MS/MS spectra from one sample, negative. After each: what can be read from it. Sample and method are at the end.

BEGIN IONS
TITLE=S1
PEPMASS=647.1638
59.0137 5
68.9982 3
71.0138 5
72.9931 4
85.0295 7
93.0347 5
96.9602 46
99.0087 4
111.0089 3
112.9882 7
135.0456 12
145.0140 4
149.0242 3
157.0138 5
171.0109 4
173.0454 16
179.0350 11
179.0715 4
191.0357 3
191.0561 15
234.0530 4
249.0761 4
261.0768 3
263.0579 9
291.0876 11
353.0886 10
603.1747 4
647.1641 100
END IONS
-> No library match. No confident formula. Low-mass fragments fit 111.0089 C5H3O3-, 99.0087 C4H3O3-, 93.0347 C6H5O-, 85.0295 C4H5O2-, 72.9931 C2HO3-, 71.0138 C3H3O2-, 59.0137 C2H3O2-. Collision energy 27.5.

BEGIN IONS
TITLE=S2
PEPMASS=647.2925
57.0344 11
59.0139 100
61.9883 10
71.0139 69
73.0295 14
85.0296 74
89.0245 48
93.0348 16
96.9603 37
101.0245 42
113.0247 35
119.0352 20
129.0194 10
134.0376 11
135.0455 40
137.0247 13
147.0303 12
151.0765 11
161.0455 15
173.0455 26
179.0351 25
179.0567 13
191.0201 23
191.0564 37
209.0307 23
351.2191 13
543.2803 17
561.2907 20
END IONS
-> Best ion formula, uncertain: C30H47O15-. (p = 0.76). Collision energy 27.5.
Peaks: 351.2191 C20H31O5-; 209.0307 C6H9O8-; 191.0564 C7H11O6-; 191.0201 C6H7O7-; 179.0567 C6H11O6-; 179.0351 C9H7O4-; 173.0455 C7H9O5-; 161.0455 C6H9O5-; 151.0765 C9H11O2-; 147.0303 C5H7O5-; 137.0247 C7H5O3-; 135.0455 C8H7O2-; 134.0376 C8H6O2-•; 129.0194 C5H5O4-; 119.0352 C4H7O4-; 113.0247 C5H5O3-; 101.0245 C4H5O3-; 93.0348 C6H5O-; 89.0245 C3H5O3-; 85.0296 C4H5O2-; 73.0295 C3H5O2-; 71.0139 C3H3O2-; 59.0139 C2H3O2-; 57.0344 C3H5O-

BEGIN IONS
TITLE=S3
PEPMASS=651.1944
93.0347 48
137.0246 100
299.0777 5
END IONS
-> C30H35O16-; most likely C30H36O16 as [M-H]-. No structure assigned. (p = 0.73). Collision energy 27.5.
Peaks: 299.0777 C13H15O8-; 137.0246 C7H5O3-; 93.0347 C6H5O-

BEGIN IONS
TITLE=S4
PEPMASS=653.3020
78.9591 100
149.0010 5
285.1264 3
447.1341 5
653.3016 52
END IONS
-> Best ion formula, uncertain: C33H51O9P2-. (p = 0.64). Collision energy 27.5.
Peaks: 653.3016 C33H51O9P2- (precursor); 447.1341 C19H29O8P2-; 149.0010 C4H6O4P-; 78.9591 O3P-

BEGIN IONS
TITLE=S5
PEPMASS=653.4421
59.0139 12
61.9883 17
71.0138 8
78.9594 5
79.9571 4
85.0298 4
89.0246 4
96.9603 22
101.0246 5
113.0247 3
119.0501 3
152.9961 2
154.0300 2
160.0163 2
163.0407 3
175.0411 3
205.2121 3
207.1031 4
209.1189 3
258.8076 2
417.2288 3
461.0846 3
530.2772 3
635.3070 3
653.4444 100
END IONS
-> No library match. No confident formula. Low-mass fragments fit 119.0501 C8H7O-, 113.0247 C5H5O3-, 101.0246 C4H5O3-, 89.0246 C3H5O3-, 85.0298 C4H5O2-, 71.0138 C3H3O2-, 59.0139 C2H3O2-. Possible markers: 89.0246 (lactate). Collision energy 27.5.

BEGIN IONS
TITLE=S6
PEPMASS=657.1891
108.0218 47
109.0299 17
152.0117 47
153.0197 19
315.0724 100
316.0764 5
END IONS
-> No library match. Candidate ion formulas, none certain: C38H29N2O9- (97% of fragment height). Low-mass fragments fit 109.0299 C6H5O2-. Collision energy 27.5.

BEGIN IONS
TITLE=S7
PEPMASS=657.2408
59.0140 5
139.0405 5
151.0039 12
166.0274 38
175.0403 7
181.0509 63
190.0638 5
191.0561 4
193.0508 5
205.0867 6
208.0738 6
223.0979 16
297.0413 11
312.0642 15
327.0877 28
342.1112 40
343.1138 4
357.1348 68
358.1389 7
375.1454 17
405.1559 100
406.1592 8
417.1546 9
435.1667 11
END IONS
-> C30H41O16-; most likely C28H38O14 as [M+CH3COO]-. No structure assigned. Likely class: Lignan glycosides. (p = 0.80). Collision energy 27.5.
Possible structures for C28H38O14 [M+CH3COO]- (probability): 8% COc1cc(C2OC(c3cc(OC)c(OC4OC(CO)C(O)C(O)C4O)c(OC)c3)C(CO)C2CO)cc(OC)c1O; 8% COc1cc(C2OCC(C(O)c3cc(OC)c(OC4OC(CO)C(O)C(O)C4O)c(OC)c3)C2CO)cc(OC)c1O (in silico); 84% none of these
Peaks: 435.1667 C22H27O9-; 405.1559 C21H25O8-; 375.1454 C20H23O7-; 357.1348 C20H21O6-; 342.1112 C19H18O6-•; 327.0877 C18H15O6-; 312.0642 C17H12O6-•; 297.0413 C16H9O6-; 223.0979 C12H15O4-; 205.0867 C12H13O3-; 193.0508 C10H9O4-; 191.0561 C7H11O6-; 181.0509 C9H9O4-; 175.0403 C10H7O3-; 166.0274 C8H6O4-•; 139.0405 C7H7O3-; 59.0140 C2H3O2-

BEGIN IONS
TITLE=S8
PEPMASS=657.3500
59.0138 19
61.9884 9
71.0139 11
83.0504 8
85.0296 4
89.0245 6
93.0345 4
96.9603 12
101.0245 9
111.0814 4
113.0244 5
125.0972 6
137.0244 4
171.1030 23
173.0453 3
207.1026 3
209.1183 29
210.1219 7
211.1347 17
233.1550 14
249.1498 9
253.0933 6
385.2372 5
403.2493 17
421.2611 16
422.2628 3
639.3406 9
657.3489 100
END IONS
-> Best ion formula, uncertain: C33H53O13-. (p = 0.63). Collision energy 27.5.
Peaks: 657.3489 C33H53O13- (precursor); 639.3406 C33H51O12- loss of H2O; 421.2611 C24H37O6-; 403.2493 C24H35O5-; 253.0933 C9H17O8-; 249.1498 C15H21O3-; 233.1550 C15H21O2-; 211.1347 C12H19O3-; 209.1183 C12H17O3-; 207.1026 C12H15O3-; 173.0453 C7H9O5-; 171.1030 C9H15O3-; 137.0244 C7H5O3-; 125.0972 C8H13O-; 113.0244 C5H5O3-; 111.0814 C7H11O-; 101.0245 C4H5O3-; 93.0345 C6H5O-; 89.0245 C3H5O3-; 85.0296 C4H5O2-; 83.0504 C5H7O-; 71.0139 C3H3O2-; 59.0138 C2H3O2-

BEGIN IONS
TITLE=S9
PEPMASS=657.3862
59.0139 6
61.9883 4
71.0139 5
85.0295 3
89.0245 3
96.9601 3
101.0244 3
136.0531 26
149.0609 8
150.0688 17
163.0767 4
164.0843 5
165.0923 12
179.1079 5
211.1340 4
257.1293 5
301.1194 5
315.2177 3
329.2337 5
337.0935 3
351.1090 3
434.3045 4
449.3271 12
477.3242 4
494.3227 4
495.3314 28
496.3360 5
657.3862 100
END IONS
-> Best ion formula, uncertain: C34H57O12-. (p = 0.81). Collision energy 27.5.
Peaks: 657.3862 C34H57O12- (precursor); 477.3242 C28H45O6- loss of C6H12O6; 449.3271 C27H45O5-; 434.3045 C26H42O5-•; 351.1090 C17H19O8-; 337.0935 C16H17O8-; 329.2337 C18H33O5-; 315.2177 C17H31O5-; 211.1340 C12H19O3-; 179.1079 C11H15O2-; 165.0923 C10H13O2-; 164.0843 C10H12O2-•; 163.0767 C10H11O2-; 150.0688 C9H10O2-•; 149.0609 C9H9O2-; 136.0531 C8H8O2-•; 101.0244 C4H5O3-; 89.0245 C3H5O3-; 85.0295 C4H5O2-; 71.0139 C3H3O2-; 59.0139 C2H3O2-

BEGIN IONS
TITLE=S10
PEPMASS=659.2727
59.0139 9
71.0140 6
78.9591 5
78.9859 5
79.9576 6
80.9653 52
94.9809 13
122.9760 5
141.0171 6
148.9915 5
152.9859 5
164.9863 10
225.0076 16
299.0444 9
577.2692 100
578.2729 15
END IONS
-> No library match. No confident formula. Low-mass fragments fit 71.0140 C3H3O2-, 59.0139 C2H3O2-. Collision energy 27.5.

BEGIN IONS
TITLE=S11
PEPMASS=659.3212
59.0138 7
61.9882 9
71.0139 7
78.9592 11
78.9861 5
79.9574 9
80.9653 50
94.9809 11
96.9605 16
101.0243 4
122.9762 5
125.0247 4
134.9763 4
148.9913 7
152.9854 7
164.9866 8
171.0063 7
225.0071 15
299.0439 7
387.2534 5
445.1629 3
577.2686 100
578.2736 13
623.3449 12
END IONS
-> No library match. No confident formula. Mass differences fit HCl to 623.3449. Low-mass fragments fit 71.0139 C3H3O2-, 59.0138 C2H3O2-. Collision energy 27.5.

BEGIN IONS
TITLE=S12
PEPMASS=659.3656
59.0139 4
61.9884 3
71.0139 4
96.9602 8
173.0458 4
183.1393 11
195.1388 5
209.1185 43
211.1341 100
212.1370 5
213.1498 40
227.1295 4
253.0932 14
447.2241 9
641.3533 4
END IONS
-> Best ion formula, uncertain: C33H55O13-. (p = 0.65). Collision energy 27.5.
Peaks: 447.2241 C21H35O10-; 253.0932 C9H17O8-; 227.1295 C12H19O4-; 213.1498 C12H21O3-; 211.1341 C12H19O3-; 209.1185 C12H17O3-; 195.1388 C12H19O2-; 183.1393 C11H19O2-; 71.0139 C3H3O2-

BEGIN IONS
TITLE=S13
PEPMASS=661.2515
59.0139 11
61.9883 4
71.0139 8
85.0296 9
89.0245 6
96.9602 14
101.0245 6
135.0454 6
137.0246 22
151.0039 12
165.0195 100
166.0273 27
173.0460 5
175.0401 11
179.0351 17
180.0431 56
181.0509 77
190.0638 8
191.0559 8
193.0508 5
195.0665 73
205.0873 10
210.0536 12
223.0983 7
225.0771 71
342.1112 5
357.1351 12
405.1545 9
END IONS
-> Best ion formula, uncertain: C33H41O14-. (p = 0.78). Collision energy 27.5.
Peaks: 357.1351 C20H21O6-; 225.0771 C11H13O5-; 223.0983 C12H15O4-; 210.0536 C10H10O5-•; 205.0873 C12H13O3-; 195.0665 C10H11O4-; 193.0508 C10H9O4-; 191.0559 C7H11O6-; 181.0509 C9H9O4-; 180.0431 C9H8O4-•; 179.0351 C9H7O4-; 175.0401 C10H7O3-; 173.0460 C7H9O5-; 166.0273 C8H6O4-•; 165.0195 C8H5O4-; 137.0246 C7H5O3-; 135.0454 C8H7O2-; 101.0245 C4H5O3-; 89.0245 C3H5O3-; 85.0296 C4H5O2-; 71.0139 C3H3O2-; 59.0139 C2H3O2-

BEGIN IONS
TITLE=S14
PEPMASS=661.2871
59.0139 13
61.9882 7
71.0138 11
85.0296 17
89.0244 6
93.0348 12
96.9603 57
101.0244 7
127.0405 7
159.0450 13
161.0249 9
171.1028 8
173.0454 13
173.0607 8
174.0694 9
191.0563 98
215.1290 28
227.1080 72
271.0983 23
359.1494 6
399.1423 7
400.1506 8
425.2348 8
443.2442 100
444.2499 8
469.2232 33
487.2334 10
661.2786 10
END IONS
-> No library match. Candidate ion formulas, none certain: C34H45O13- (86% of fragment height). Assuming C34H45O13-: fragments: 487.2334 C27H35O8-, 469.2232 C27H33O7-, 443.2442 C26H35O6-, 425.2348 C26H33O5-, 271.0983 C16H15O4-, 227.1080 C15H15O2-, 215.1290 C11H19O4-, 191.0563 C7H11O6-, 173.0607 C11H9O2-, 173.0454 C7H9O5-, 171.1028 C9H15O3-, 161.0249 C9H5O3-, 159.0450 C10H7O2-, 127.0405 C6H7O3-, 101.0244 C4H5O3-, 93.0348 C6H5O-, 89.0244 C3H5O3-, 85.0296 C4H5O2-, 71.0138 C3H3O2-, 59.0139 C2H3O2-. Collision energy 27.5.

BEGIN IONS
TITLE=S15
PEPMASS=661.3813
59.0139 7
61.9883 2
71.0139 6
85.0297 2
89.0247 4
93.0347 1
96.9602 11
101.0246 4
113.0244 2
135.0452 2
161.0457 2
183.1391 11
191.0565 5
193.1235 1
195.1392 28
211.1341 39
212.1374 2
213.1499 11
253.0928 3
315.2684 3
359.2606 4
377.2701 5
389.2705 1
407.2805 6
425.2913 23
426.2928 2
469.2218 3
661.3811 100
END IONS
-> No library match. No confident formula. Low-mass fragments fit 113.0244 C5H5O3-, 101.0246 C4H5O3-, 89.0247 C3H5O3-, 85.0297 C4H5O2-, 71.0139 C3H3O2-, 59.0139 C2H3O2-. Collision energy 27.5.

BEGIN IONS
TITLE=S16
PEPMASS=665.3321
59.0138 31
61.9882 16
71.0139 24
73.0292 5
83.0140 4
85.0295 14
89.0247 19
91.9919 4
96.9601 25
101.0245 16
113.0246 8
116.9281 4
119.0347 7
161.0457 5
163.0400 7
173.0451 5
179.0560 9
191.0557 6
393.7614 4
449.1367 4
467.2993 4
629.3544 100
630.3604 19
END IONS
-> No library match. No confident formula. Low-mass fragments fit 113.0246 C5H5O3-, 101.0245 C4H5O3-, 89.0247 C3H5O3-, 85.0295 C4H5O2-, 73.0292 C3H5O2-, 71.0139 C3H3O2-, 59.0138 C2H3O2-. Possible markers: 89.0247 (lactate). Collision energy 27.5.

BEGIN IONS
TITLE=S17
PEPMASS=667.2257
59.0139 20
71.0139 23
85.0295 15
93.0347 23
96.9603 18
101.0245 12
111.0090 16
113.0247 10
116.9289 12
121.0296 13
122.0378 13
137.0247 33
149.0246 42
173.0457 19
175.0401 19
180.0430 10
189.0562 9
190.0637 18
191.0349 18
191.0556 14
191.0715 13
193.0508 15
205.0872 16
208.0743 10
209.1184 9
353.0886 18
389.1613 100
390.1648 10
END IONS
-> Best ion formula, uncertain: C31H39O16-. (p = 0.59). Collision energy 27.5.
Peaks: 389.1613 C21H25O7-; 353.0886 C16H17O9-; 209.1184 C12H17O3-; 208.0743 C11H12O4-•; 205.0872 C12H13O3-; 193.0508 C10H9O4-; 191.0715 C11H11O3-; 191.0556 C7H11O6-; 191.0349 C10H7O4-; 190.0637 C11H10O3-•; 189.0562 C11H9O3-; 180.0430 C9H8O4-•; 175.0401 C10H7O3-; 173.0457 C7H9O5-; 149.0246 C8H5O3-; 137.0247 C7H5O3-; 122.0378 C7H6O2-•; 121.0296 C7H5O2-; 113.0247 C5H5O3-; 111.0090 C5H3O3-; 101.0245 C4H5O3-; 93.0347 C6H5O-; 85.0295 C4H5O2-; 71.0139 C3H3O2-; 59.0139 C2H3O2-

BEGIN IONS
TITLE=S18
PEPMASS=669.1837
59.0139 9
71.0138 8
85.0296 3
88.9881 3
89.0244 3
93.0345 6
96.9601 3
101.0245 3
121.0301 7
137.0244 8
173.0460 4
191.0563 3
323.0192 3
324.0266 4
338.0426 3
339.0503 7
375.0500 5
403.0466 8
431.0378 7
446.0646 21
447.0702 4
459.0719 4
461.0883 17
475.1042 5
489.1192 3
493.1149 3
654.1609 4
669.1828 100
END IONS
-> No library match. No confident formula. Low-mass fragments fit 173.0460 C7H9O5-, 137.0244 C7H5O3-, 101.0245 C4H5O3-, 93.0345 C6H5O-, 89.0244 C3H5O3-, 85.0296 C4H5O2-, 71.0138 C3H3O2-, 59.0139 C2H3O2-. Possible markers: 137.0244 (hydroxybenzoate), 93.0345 (phenolate), 89.0244 (lactate). Collision energy 27.5.

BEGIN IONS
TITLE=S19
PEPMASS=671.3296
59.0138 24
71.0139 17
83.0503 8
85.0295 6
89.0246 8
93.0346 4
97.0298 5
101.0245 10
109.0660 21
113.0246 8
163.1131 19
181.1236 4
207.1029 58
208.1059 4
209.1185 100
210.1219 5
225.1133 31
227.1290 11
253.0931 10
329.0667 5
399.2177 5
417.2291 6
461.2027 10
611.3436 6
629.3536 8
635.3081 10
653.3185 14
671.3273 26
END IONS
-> C33H51O14-; most likely C33H52O14 as [M-H]-. No structure assigned. (p = 0.81). Collision energy 27.5.
Peaks: 671.3273 C33H51O14- (precursor); 653.3185 C33H49O13- loss of H2O; 635.3081 C33H47O12- loss of 2 H2O; 461.2027 C21H33O11-; 417.2291 C24H33O6-; 399.2177 C24H31O5-; 329.0667 C17H13O7-; 253.0931 C9H17O8-; 227.1290 C12H19O4-; 225.1133 C12H17O4-; 209.1185 C12H17O3-; 207.1029 C12H15O3-; 163.1131 C11H15O-; 113.0246 C5H5O3-; 109.0660 C7H9O-; 101.0245 C4H5O3-; 97.0298 C5H5O2-; 89.0246 C3H5O3-; 85.0295 C4H5O2-; 83.0503 C5H7O-; 71.0139 C3H3O2-; 59.0138 C2H3O2-

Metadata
Study organism: Phyllostachys edulis
Mass spectrometer: Q Exactive
Project: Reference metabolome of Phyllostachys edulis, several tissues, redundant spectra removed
